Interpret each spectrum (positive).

{"Title": "S1", "SelectedIonMz": 250.0932, "PrecursorCharge": "1+", "mz": [136.062, 137.046, 250.093], "ab": [100, 55, 14], "annotation": ["C5H6N5+ (C5H6O3 lost)", "C5H5N4O+ (C5H7NO2 lost)", "C10H12N5O3+ precursor"]}
Result: Ion C10H12N5O3+, likely [M+H]+ of C10H11N5O3; structure open. It comes off at 31 s.
Structure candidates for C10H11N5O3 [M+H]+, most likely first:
- Nc1ncnc2c1ncn2C1OC(CO)C2OC21 0.11
- Nc1ncnc2c1ncn2C1C=C(O)C(CO)O1 (in silico) 0.07
- Nc1ncnc2c1ncn2C1OC(CO)=CC1O 0.06
- 2-(6-aminopurin-9-yl)-5-methylideneoxolane-3,4-diol, C=C1OC(n2cnc3c(N)ncnc32)C(O)C1O 0.03
- not listed 0.73

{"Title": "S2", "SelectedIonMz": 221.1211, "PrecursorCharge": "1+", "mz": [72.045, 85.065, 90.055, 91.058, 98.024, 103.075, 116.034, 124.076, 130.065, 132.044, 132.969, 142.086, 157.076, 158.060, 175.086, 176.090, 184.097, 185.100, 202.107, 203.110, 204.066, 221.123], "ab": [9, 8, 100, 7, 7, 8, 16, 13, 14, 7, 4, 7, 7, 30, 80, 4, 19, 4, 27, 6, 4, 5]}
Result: Likely pantothenic acid, CC(C)(CO)C(O)C(=O)NCCC(=O)O (C9H17NO5, [M+H]+). What was isolated is the M+1 isotope of that ion. It comes off at 32 s.

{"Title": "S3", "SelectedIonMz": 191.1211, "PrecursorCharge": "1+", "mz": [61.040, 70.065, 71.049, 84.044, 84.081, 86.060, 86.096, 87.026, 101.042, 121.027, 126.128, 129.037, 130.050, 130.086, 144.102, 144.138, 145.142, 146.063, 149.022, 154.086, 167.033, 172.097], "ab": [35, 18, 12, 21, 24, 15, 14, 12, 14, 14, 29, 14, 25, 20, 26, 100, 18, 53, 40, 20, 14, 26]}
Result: Mass differences fit C2H7N to 146.063. Small ions: 144.138 C8H18NO+, 126.128 C8H16N+, 86.096 C5H12N+, 86.060 C4H8NO+, 84.081 C5H10N+, 71.049 C4H7O+, 70.065 C4H8N+. Commonly read as 84.081 (lysine or pipecolate immonium), 70.065 (proline immonium), though other structures fit. No confident formula. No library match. It comes off at 26 s.

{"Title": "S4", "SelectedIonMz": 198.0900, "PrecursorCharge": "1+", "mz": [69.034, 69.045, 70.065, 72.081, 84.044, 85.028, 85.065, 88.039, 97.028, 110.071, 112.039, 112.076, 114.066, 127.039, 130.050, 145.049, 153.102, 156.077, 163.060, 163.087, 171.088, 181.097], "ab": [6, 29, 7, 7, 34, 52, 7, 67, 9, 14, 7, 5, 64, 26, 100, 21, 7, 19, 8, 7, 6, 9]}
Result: Small ions: 127.039 C6H7O3+, 84.044 C4H6NO+, 72.081 C4H10N+, 70.065 C4H8N+, 69.034 C4H5O+. Commonly read as 84.044 (glutamate or glutamine fragment), though other structures fit. Formula candidates: C5H16N3O3S+ 0.37. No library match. It comes off at 26 s.

{"Title": "S5", "SelectedIonMz": 168.0452, "PrecursorCharge": "1+", "mz": [75.044, 91.054, 100.076, 104.047, 109.040, 114.066, 119.049, 120.081, 121.084, 123.055, 124.050, 125.071, 126.054, 141.066, 142.061, 150.055, 151.075, 168.045], "ab": [1, 2, 10, 64, 2, 2, 3, 5, 21, 5, 15, 5, 1, 2, 5, 4, 18, 100], "annotation": ["", "", "C5H10NO+ (CHNaS lost)", "C5H7NNa+ (CH4OS lost)", "", "", "", "", "", "", "", "", "", "", "", "", "", "C6H11NNaOS+ precursor"]}
Result: [M+Na]+ of C6H11NOS; best candidate, uncertain: 5-methylsulfinylpentyl nitrile, C[S+]([O-])CCCCC#N. This ion alone may not settle the call. It comes off at 26 s.

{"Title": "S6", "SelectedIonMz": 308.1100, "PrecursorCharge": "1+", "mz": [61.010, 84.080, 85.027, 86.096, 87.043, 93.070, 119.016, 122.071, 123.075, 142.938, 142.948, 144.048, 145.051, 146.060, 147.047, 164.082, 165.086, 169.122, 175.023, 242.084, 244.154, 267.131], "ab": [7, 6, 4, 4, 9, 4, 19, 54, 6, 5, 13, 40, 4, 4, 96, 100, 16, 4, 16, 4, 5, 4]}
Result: Composition C13H19NNaO6+; not identified further. This ion alone may not settle the call. Some main peaks are unassigned, so the spectrum may be mixed. It comes off at 25 s.

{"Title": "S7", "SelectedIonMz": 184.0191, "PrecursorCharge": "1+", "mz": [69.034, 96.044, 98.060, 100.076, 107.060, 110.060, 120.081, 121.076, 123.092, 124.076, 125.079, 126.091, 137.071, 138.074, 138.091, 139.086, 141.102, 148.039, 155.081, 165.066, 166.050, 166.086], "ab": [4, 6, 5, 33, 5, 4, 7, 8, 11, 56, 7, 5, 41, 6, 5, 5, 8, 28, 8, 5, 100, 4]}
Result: Best ion formula, uncertain: C6H11KNOS+. This ion alone may not settle the call. Some main peaks are unassigned, so the spectrum may be mixed. It comes off at 28 s.

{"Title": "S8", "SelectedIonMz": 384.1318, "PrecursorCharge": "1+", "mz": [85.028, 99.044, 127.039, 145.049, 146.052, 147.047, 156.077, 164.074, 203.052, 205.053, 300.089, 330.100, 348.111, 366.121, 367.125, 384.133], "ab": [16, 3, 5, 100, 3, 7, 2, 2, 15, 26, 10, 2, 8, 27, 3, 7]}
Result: Mass differences fit H2O to 366.121. Formula candidates: C14H26NO9S+ 0.52. If right, neutral C14H25NO9S, [M+H]+. Under C14H26NO9S+: main product ions: 366.121 C14H24NO8S+, 348.111 C14H22NO7S+, 300.089 C13H18NO5S+, 205.053 C8H13O4S+, 203.052 C12H11OS+, 147.047 C6H11O2S+, 145.049 C6H9O4+, 127.039 C6H7O3+, 85.028 C4H5O2+. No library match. It comes off at 24 s.

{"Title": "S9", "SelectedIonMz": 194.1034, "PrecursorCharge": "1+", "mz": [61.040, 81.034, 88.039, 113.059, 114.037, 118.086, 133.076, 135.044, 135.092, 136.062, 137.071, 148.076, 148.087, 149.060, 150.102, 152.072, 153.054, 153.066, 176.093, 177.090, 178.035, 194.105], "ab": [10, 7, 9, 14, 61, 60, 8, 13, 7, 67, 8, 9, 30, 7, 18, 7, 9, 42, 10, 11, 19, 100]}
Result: Best ion formula, uncertain: C8H12N5O+. It comes off at 25 s.

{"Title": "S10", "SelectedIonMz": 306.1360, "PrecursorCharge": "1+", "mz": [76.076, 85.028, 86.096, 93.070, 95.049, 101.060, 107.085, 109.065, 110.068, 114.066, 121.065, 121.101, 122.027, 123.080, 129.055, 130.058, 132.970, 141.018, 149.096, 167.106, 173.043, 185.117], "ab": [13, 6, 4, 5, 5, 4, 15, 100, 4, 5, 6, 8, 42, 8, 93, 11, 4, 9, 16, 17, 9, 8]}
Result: Formula candidates: C13H24NO5S+ 0.54. If right, neutral C13H23NO5S, [M+H]+. Under C13H24NO5S+: peaks explained: 185.117 C10H17O3+, 167.106 C10H15O2+, 149.096 C10H13O+, 141.018 C6H5O4+, 129.055 C6H9O3+, 123.080 C8H11O+, 122.027 C3H8NO2S+, 121.101 C9H13+, 121.065 C8H9O+, 109.065 C7H9O+, 107.085 C8H11+, 101.060 C5H9O2+, 95.049 C6H7O+, 93.070 C7H9+, 85.028 C4H5O2+, 76.076 C3H10NO+. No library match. It comes off at 32 s.

{"Title": "S11", "SelectedIonMz": 348.1100, "PrecursorCharge": "1+", "mz": [70.065, 84.081, 112.076, 114.066, 132.077, 137.060, 141.000, 143.031, 157.097, 168.045, 168.063, 169.032, 171.149, 186.056, 199.108, 203.052, 217.118, 228.066, 229.069, 312.087, 330.100, 348.109], "ab": [5, 6, 15, 8, 16, 10, 7, 23, 3, 7, 7, 3, 4, 25, 3, 3, 4, 100, 5, 16, 3, 77], "annotation": ["C4H8N+", "C5H10N+", "C6H10NO+", "", "", "C8H9O2+", "C6H5O2S+", "C4H8NaO4+", "", "C6H11NNaOS+ (C6H12O6 lost)", "C6H11NNaO3+ (C6H12O4S lost)", "", "", "C6H13NNaO2S+ (C6H10O5 lost)", "", "", "", "C8H15NNaO3S+ (C4H8O4 lost)", "", "", "", "C12H23NNaO7S+ precursor"]}
Result: Best ion formula, uncertain: C12H23NNaO7S+. This ion alone may not settle the call. It comes off at 25 s.

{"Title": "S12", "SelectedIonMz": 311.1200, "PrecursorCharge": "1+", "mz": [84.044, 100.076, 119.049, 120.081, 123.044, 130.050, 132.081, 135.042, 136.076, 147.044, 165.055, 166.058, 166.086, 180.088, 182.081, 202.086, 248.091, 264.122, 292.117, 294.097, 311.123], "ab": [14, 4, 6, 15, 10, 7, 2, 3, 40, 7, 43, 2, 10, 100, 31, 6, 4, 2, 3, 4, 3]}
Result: Small ions: 136.076 C8H10NO+, 130.050 C5H8NO3+, 123.044 C7H7O2+, 120.081 C8H10N+, 84.044 C4H6NO+. Commonly read as 136.076 (tyrosine immonium), though other structures fit. No confident formula. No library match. It comes off at 32 s.

{"Title": "S13", "SelectedIonMz": 299.0544, "PrecursorCharge": "1+", "mz": [55.055, 70.065, 71.990, 72.081, 89.042, 98.060, 101.042, 114.037, 115.041, 118.068, 119.052, 122.027, 136.079, 148.025, 152.057, 163.983, 166.072, 167.075, 178.035, 218.030], "ab": [5, 12, 4, 39, 2, 3, 5, 100, 3, 2, 20, 9, 56, 2, 3, 2, 33, 4, 49, 5], "annotation": ["C4H7+", "C4H8N+", "C2H2NS+", "C4H10N+", "", "", "C5H9S+ (C4H10N2O3S2 lost)", "C5H8NS+ (C4H11NO3S2 lost)", "", "", "C5H11OS+ (C4H8N2O2S2 lost)", "C3H8NO2S+ (C6H11NOS2 lost)", "C5H14NOS+ (C4H5NO2S2 lost)", "", "", "", "C6H16NS2+ (C3H3NO3S lost)", "", "C6H12NOS2+ (C3H7NO2S lost)", "C8H12NO2S2+ (CH7NOS lost)"]}
Result: [M+H]+ of C9H18N2O3S3; best candidate, uncertain: Sulforaphane-cysteine, C[S+]([O-])CCCCNC(=S)SCC(N)C(=O)O. Likely class: Carboxylic acids and derivatives. It comes off at 30 s.
Structure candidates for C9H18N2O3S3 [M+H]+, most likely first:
- Sulforaphane-cysteine, C[S+]([O-])CCCCNC(=S)SCC(N)C(=O)O 0.53
- not listed 0.47

{"Title": "S14", "SelectedIonMz": 247.1284, "PrecursorCharge": "1+", "mz": [55.055, 72.081, 84.044, 85.028, 86.096, 87.100, 118.086, 130.050, 132.065, 133.069, 156.102, 184.097, 230.102, 247.129], "ab": [3, 100, 43, 2, 4, 3, 79, 18, 6, 5, 6, 27, 15, 14], "annotation": ["", "C4H10N+ valine immonium", "C4H6NO+ (C6H13NO4 lost)", "", "C5H12N+ (C5H7NO5 lost)", "", "C5H12NO2+ (C5H7NO3 lost)", "C5H8NO3+ (C5H11NO2 lost)", "C5H10NO3+ (C5H9NO2 lost)", "", "C8H14NO2+ (C2H5NO3 lost)", "C9H14NO3+ (CH5NO2 lost)", "C10H16NO5+ (NH3 lost)", "C10H19N2O5+ precursor"]}
Result: Likely gamma-glutamylvaline, CC(C)C(NC(=O)CCC(N)C(=O)O)C(=O)O (C10H18N2O5, [M+H]+). It comes off at 28 s.
Structure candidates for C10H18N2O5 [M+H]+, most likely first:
- gamma-glutamylvaline, CC(C)C(NC(=O)CCC(N)C(=O)O)C(=O)O 0.71
- 2-amino-5-[[(1S)-1-carboxybutyl]amino]-5-oxopentanoic acid, CCCC(NC(=O)CCC(N)C(=O)O)C(=O)O 0.04
- not listed 0.25

{"Title": "S15", "SelectedIonMz": 221.0900, "PrecursorCharge": "1+", "mz": [76.076, 84.044, 85.028, 88.039, 89.964, 130.050, 130.065, 131.985, 132.044, 132.969, 145.049, 149.996, 152.032, 157.076, 158.060, 162.055, 175.087, 193.002, 203.081, 204.066, 205.053, 221.092], "ab": [12, 28, 25, 90, 13, 66, 40, 10, 16, 20, 61, 18, 11, 50, 62, 25, 100, 9, 38, 31, 15, 16], "annotation": ["", "C4H6NO+ (C7H7NO2 lost)", "C4H5O2+ (C7H8N2O lost)", "C3H6NO2+ (C8H7NO lost)", "", "C5H8NO3+ (C6H5N lost)", "C9H8N+ (C2H5NO3 lost)", "", "C8H6NO+ (C3H7NO2 lost)", "", "", "", "", "C10H9N2+ (CH2O2 + H2O lost)", "C10H8NO+ (CH5NO2 lost)", "C9H8NO2+ (C2H5NO lost)", "C10H11N2O+ (CH2O2 lost)", "", "C11H11N2O2+ (H2O lost)", "C11H10NO3+ (NH3 lost)", "", "C11H13N2O3+ precursor"]}
Result: Ion C11H13N2O3+, likely [M+H]+ of C11H12N2O3; structure open. It comes off at 27 s.

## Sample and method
Sample origin: Homo sapiens
Acquired on: Q Exactive
Preparation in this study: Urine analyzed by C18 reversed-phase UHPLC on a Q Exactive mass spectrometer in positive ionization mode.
Sample: clinical group: type 1 diabetes; material: urine; method: C18 RP-UHPLC positive mode, Q Exactive
Dataset: SEED Grants - - Urine
Tags: GNPS, Urine, SEED Grants, Metabolomics
MassIVE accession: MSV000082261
